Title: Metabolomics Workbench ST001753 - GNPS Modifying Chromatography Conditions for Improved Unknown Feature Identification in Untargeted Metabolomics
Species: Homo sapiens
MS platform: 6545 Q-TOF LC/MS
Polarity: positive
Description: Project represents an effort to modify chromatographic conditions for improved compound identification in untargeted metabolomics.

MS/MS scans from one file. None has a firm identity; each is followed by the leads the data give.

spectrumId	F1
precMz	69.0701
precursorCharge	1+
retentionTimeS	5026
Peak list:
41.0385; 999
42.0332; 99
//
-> Ion formula C5H9+; adduct and structure open. Possibly formed in the source.
Annotated peaks: 41.0385 C3H5+ loss of C2H4

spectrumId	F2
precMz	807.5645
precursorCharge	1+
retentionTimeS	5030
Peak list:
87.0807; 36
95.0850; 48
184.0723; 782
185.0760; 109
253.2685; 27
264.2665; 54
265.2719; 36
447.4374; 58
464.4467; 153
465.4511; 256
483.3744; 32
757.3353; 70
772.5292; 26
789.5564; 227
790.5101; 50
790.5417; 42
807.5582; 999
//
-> Mass differences fit H2O to 789.5564. Small ions: 95.0850 C7H11+.

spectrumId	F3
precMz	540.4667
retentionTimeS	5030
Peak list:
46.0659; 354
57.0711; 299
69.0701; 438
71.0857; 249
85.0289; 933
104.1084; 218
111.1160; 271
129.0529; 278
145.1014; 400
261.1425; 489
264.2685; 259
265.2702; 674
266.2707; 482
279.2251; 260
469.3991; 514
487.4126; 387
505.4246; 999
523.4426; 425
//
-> Mass differences fit NH3 to 523.4426. Small ions: 145.1014 C11H13+, 111.1160 C8H15+, 85.0289 C4H5O2+, 71.0857 C5H11+, 69.0701 C5H9+.

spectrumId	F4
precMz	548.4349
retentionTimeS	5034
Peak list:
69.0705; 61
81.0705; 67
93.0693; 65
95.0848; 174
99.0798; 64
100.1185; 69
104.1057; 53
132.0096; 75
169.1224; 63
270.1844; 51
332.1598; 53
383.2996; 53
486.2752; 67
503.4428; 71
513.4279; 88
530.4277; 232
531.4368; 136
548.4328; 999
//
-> Small ions: 169.1224 C10H17O2+, 95.0848 C7H11+, 93.0693 C7H9+, 81.0705 C6H9+, 69.0705 C5H9+.

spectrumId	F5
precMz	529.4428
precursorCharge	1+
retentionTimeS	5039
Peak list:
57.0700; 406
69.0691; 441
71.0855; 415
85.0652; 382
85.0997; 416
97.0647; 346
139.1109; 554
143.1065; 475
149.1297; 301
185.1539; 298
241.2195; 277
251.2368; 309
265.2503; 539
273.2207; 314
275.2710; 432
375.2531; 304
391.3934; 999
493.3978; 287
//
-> Small ions: 143.1065 C8H15O2+, 97.0647 C6H9O+, 85.0652 C5H9O+, 71.0855 C5H11+, 69.0691 C5H9+, 57.0700 C4H9+.

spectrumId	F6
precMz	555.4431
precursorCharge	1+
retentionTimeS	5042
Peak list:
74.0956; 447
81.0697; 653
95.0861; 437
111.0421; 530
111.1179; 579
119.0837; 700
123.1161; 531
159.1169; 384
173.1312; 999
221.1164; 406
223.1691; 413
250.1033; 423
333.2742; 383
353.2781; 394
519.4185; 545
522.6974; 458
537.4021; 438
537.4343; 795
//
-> Mass differences fit H2O to 537.4343. Small ions: 159.1169 C12H15+, 123.1161 C9H15+, 95.0861 C7H11+, 81.0697 C6H9+, 74.0956 C4H12N+.

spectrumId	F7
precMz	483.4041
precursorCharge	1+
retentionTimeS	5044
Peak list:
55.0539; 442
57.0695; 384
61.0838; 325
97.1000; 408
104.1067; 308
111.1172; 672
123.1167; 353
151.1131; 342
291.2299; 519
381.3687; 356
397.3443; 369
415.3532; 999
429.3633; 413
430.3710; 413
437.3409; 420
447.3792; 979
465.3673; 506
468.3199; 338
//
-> Small ions: 123.1167 C9H15+, 111.1172 C8H15+, 104.1067 C5H14NO+, 57.0695 C4H9+, 55.0539 C4H7+. Possible markers: 104.1067 (choline).

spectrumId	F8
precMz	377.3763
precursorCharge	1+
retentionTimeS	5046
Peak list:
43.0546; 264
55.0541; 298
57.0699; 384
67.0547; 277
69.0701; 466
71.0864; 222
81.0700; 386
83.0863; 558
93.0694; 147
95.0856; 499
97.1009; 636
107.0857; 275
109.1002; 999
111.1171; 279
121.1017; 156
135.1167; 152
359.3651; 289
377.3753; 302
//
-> Tentative composition C26H49O+.
Annotated peaks: 43.0546 C3H7+; 55.0541 C4H7+; 57.0699 C4H9+; 67.0547 C5H7+; 69.0701 C5H9+; 71.0864 C5H11+; 81.0700 C6H9+; 83.0863 C6H11+; 93.0694 C7H9+; 95.0856 C7H11+; 97.1009 C7H13+; 107.0857 C8H11+; 109.1002 C8H13+; 111.1171 C8H15+; 121.1017 C9H13+; 135.1167 C10H15+; 359.3651 C26H47+ loss of H2O; 377.3753 precursor
